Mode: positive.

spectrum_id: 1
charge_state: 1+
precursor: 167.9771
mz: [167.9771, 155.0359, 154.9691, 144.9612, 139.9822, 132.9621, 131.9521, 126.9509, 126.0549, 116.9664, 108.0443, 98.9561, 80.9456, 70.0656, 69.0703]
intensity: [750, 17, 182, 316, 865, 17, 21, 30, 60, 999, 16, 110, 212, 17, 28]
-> Likely inorganic or metal-containing ion. (p = 0.80). Observed at 26 s.

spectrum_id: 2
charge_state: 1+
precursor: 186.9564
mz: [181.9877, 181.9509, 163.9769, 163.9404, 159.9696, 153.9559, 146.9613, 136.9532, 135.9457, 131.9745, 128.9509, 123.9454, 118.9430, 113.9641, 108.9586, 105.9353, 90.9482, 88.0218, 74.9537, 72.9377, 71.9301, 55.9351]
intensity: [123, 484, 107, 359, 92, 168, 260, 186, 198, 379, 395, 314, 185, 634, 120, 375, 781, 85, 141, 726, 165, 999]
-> Likely inorganic or metal-containing ion. (p = 0.80). Observed at 27 s.

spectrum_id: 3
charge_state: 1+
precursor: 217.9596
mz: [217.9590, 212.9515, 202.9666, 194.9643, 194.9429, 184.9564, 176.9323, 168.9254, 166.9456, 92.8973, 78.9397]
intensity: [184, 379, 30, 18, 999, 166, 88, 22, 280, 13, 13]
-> Likely inorganic or metal-containing ion. (p = 0.80). Observed at 27 s.

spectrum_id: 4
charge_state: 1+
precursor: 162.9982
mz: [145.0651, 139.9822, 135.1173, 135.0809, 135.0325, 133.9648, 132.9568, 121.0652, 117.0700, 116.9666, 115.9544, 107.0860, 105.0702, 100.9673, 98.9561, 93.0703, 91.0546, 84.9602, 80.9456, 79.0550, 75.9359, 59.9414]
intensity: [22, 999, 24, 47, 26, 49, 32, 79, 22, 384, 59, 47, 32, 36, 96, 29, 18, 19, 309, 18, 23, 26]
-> Likely inorganic or metal-containing ion. (p = 0.80). Observed at 30 s.

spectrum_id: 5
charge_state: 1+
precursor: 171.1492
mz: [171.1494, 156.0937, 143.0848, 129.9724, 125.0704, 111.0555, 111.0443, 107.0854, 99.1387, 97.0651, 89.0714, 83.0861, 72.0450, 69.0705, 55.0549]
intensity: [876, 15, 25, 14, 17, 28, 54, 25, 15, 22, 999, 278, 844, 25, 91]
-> Ion C9H19N2O+, likely [M+H]+ of C9H18N2O; structure open. (p = 0.89). Observed at 37 s.
Possible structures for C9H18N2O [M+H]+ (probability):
  3-Cyclohexyl-1,1-dimethylurea, CN(C)C(=O)NC1CCCCC1 0.14
  something else 0.86
Annotated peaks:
  55.0549: C4H7+ (C5H12N2O lost)
  72.0450: C3H6NO+ (C6H13N lost)
  83.0861: C6H11+ (C3H8N2O lost)
  89.0714: C3H9N2O+ (C6H10 lost)
  171.1494: C9H19N2O+ (precursor)

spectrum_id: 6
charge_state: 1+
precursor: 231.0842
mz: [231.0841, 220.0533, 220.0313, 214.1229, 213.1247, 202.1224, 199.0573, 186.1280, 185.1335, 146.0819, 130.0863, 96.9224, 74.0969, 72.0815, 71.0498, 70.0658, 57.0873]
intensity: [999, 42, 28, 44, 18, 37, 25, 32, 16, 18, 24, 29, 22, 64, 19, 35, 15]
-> Losses from the precursor: CH4O to 199.0573. By mass alone: 71.0498 C4H7O+. No formula scored well. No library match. Observed at 39 s.

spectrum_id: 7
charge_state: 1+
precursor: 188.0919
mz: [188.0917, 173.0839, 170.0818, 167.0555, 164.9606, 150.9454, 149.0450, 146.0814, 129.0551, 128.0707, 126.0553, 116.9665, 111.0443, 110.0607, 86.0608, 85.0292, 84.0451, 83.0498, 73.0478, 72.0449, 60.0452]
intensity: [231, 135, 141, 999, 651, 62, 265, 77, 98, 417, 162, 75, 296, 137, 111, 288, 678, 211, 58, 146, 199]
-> Ion formula C8H14NO4+; adduct and structure open. (p = 1.00). Observed at 42 s.
Possible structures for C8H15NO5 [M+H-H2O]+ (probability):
  2-(Acetylamino)-2,6-Dideoxy-Alpha-Galactopyranose, CC(=O)NC1C(O)OC(C)C(O)C1O 0.30
  3-acetamido-3,6-dideoxy-glucose, CC(=O)NC1C(O)C(C)OC(O)C1O 0.17
  something else 0.53
Annotated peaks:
  60.0452: C2H6NO+ (C6H8O3 lost)
  72.0449: C3H6NO+ (C5H8O3 lost)
  83.0498: C5H7O+ (C3H7NO3 lost)
  84.0451: C4H6NO+ (C4H8O3 lost)
  85.0292: C4H5O2+ (C4H9NO2 lost)
  86.0608: C4H8NO+ (C4H6O3 lost)
  110.0607: C6H8NO+ (C2H6O3 lost)
  111.0443: C6H7O2+ (C2H7NO2 lost)
  126.0553: C6H8NO2+ (C2H6O2 lost)
  128.0707: C6H10NO2+ (C2H4O2 lost)
  129.0551: C6H9O3+ (C2H5NO lost)
  146.0814: C6H12NO3+ (C2H2O lost)
  170.0818: C8H12NO3+ (H2O lost)
  188.0917: C8H14NO4+ (precursor)

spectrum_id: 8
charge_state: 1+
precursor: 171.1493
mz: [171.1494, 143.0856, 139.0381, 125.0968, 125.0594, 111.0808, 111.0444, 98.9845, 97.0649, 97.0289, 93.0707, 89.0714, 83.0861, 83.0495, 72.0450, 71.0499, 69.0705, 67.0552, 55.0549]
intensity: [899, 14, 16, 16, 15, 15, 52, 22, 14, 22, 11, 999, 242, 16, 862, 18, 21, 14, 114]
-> Ion C9H19N2O+, likely [M+H]+ of C9H18N2O; structure open. (p = 0.89). Observed at 43 s.
Possible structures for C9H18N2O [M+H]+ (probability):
  3-Cyclohexyl-1,1-dimethylurea, CN(C)C(=O)NC1CCCCC1 0.14
  something else 0.86
Annotated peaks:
  55.0549: C4H7+ (C5H12N2O lost)
  72.0450: C3H6NO+ (C6H13N lost)
  83.0861: C6H11+ (C3H8N2O lost)
  89.0714: C3H9N2O+ (C6H10 lost)
  171.1494: C9H19N2O+ (precursor)

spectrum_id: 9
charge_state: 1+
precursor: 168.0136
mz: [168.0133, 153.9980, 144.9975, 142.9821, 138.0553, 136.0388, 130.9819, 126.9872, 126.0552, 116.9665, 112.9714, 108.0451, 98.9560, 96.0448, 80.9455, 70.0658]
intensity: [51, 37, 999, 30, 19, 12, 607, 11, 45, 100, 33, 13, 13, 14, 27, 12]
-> Likely inorganic or metal-containing ion. A better scan would help confirm this. (p = 0.78). Observed at 43 s.

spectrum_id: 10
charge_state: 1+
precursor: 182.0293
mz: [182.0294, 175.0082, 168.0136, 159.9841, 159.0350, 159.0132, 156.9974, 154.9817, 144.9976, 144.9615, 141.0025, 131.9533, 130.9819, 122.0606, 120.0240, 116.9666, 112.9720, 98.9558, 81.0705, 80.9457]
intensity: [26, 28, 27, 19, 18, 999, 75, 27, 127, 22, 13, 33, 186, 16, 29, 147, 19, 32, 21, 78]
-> Likely inorganic or metal-containing ion. A better scan would help confirm this. (p = 0.78). Observed at 44 s.

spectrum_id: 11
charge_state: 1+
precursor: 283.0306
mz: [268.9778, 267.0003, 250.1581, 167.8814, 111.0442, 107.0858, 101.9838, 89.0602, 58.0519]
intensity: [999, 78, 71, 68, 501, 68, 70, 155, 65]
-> No formula scored well. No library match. Observed at 45 s.

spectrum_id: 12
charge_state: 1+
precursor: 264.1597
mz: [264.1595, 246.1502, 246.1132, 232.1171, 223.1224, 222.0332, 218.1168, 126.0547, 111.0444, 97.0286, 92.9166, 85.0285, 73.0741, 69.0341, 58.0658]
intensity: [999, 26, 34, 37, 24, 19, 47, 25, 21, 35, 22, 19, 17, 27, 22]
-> Ion formula C15H22NO3+; adduct and structure open. A better scan would help confirm this. Observed at 52 s.

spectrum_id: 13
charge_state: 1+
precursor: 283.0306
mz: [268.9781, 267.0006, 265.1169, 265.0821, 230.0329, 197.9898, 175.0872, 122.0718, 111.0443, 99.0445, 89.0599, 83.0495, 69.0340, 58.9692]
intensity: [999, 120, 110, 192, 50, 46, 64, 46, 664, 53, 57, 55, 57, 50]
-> By mass alone: 69.0340 C4H5O+. No formula scored well. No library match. Observed at 53 s.

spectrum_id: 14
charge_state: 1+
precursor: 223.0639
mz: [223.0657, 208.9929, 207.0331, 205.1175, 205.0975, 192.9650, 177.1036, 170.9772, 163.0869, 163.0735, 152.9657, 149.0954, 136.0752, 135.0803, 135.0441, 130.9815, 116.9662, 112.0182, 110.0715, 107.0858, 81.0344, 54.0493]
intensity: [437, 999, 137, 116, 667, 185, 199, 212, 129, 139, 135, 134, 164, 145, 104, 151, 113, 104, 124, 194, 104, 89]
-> By mass alone: 110.0715 C5H8N3+, 107.0858 C8H11+. No formula scored well. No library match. Observed at 53 s.

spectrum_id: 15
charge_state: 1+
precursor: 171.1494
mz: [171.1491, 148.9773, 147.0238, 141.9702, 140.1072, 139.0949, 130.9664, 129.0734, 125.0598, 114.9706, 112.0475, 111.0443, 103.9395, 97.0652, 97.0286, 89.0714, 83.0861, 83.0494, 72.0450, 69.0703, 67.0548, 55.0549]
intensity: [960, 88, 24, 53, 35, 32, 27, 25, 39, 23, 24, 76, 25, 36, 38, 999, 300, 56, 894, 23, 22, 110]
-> Ion C9H19N2O+, likely [M+H]+ of C9H18N2O; structure open. (p = 0.88). Observed at 54 s.
Possible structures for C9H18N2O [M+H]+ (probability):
  3-Cyclohexyl-1,1-dimethylurea, CN(C)C(=O)NC1CCCCC1 0.14
  something else 0.86
Annotated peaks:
  55.0549: C4H7+ (C5H12N2O lost)
  72.0450: C3H6NO+ (C6H13N lost)
  83.0494: C5H7O+ (C4H12N2 lost)
  83.0861: C6H11+ (C3H8N2O lost)
  89.0714: C3H9N2O+ (C6H10 lost)
  171.1491: C9H19N2O+ (precursor)

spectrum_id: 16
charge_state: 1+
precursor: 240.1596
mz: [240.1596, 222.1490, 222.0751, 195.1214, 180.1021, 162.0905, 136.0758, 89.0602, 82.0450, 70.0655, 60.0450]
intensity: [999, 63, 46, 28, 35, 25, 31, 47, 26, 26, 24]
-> Best ion formula, uncertain: C13H22NO3+. (p = 0.65). Observed at 54 s.
Possible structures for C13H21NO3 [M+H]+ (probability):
  1-(4-methoxyanilino)-3-propan-2-yloxypropan-2-ol, COc1ccc(NCC(O)COC(C)C)cc1 0.16
  isoetharine, CCC(NC(C)C)C(O)c1ccc(O)c(O)c1 0.09
  something else 0.75
Annotated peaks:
  60.0450: C2H6NO+ (C11H16O2 lost)
  70.0655: C4H8N+ (C9H14O3 lost)
  136.0758: C8H10NO+ (C5H12O2 lost)
  180.1021: C10H14NO2+ (C3H8O lost)
  222.1490: C13H20NO2+ (H2O lost)
  240.1596: C13H22NO3+ (precursor)

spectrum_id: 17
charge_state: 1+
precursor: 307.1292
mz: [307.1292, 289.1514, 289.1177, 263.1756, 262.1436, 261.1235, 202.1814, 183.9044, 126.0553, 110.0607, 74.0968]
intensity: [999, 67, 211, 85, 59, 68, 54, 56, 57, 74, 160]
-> Best ion formula, uncertain: C15H19N2O5+. A better scan would help confirm this. Observed at 54 s.

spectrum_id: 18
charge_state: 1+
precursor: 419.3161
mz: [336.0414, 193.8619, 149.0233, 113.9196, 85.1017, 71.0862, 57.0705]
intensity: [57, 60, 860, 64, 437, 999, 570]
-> Ion C26H43O4+, likely [M+H]+ of C26H42O4; structure open. (p = 0.98). Observed at 56 s.
Possible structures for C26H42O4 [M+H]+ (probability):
  Diisononyl phthalate, CC(C)CCCCCCOC(=O)c1ccccc1C(=O)OCCCCCCC(C)C 0.30
  Bis(3,5,5-trimethylhexyl) phthalate, CC(CCOC(=O)c1ccccc1C(=O)OCCC(C)CC(C)(C)C)CC(C)(C)C 0.05
  bis(2,4-dimethylheptyl) benzene-1,2-dicarboxylate, CCCC(C)CC(C)COC(=O)c1ccccc1C(=O)OCC(C)CC(C)CCC 0.03
  something else 0.62
Annotated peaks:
  57.0705: C4H9+
  71.0862: C5H11+
  85.1017: C6H13+
  149.0233: C8H5O3+

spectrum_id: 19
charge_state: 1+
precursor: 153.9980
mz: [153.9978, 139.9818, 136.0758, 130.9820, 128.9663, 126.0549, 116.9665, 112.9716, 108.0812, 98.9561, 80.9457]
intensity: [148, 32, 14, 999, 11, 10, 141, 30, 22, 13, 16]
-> Likely inorganic or metal-containing ion. (p = 0.80). Observed at 57 s.

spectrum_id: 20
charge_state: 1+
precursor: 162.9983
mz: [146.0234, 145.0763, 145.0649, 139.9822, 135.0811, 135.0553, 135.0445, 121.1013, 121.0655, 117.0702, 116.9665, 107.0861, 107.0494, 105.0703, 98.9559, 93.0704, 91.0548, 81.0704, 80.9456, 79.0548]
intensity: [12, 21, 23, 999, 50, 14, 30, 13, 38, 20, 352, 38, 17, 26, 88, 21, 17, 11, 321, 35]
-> Likely inorganic or metal-containing ion. (p = 0.80). Observed at 57 s.

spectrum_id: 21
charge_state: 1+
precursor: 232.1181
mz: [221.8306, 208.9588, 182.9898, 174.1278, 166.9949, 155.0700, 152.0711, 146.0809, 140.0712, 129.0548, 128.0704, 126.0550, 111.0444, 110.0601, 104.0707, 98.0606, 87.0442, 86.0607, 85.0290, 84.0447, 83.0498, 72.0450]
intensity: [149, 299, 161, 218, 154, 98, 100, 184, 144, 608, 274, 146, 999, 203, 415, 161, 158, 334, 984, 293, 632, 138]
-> Best ion formula, uncertain: C10H18NO5+. (p = 0.88). Observed at 58 s.
Annotated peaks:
  72.0450: C3H6NO+ (C7H12O4 lost)
  83.0498: C5H7O+ (C5H11NO4 lost)
  84.0447: C4H6NO+ (C6H12O4 lost)
  85.0290: C4H5O2+ (C6H13NO3 lost)
  86.0607: C4H8NO+ (C6H10O4 lost)
  87.0442: C4H7O2+ (C6H11NO3 lost)
  98.0606: C5H8NO+ (C5H10O4 lost)
  104.0707: C4H10NO2+ (C6H8O3 lost)
  110.0601: C6H8NO+ (C4H10O4 lost)
  111.0444: C6H7O2+ (C4H11NO3 lost)
  126.0550: C6H8NO2+ (C4H10O3 lost)
  128.0704: C6H10NO2+ (C4H8O3 lost)
  129.0548: C6H9O3+ (C4H9NO2 lost)
  140.0712: C7H10NO2+ (C3H8O3 lost)
  146.0809: C6H12NO3+ (C4H6O2 lost)
  152.0711: C8H10NO2+ (C2H8O3 lost)
  155.0700: C8H11O3+ (C2H7NO2 lost)

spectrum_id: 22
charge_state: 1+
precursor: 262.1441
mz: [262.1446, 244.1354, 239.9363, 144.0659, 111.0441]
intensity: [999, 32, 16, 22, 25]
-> Best ion formula, uncertain: C15H20NO3+. A better scan would help confirm this. Observed at 58 s.

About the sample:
Source given for the study: environmental samples
Acquired on: Q Exactive HF
Preparation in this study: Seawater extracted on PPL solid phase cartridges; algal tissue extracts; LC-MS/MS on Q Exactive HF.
This injection: water position: Benthos; setting: kelp forest site 2; extract: PPL solid phase extraction; material: seawater dissolved organic matter
Study: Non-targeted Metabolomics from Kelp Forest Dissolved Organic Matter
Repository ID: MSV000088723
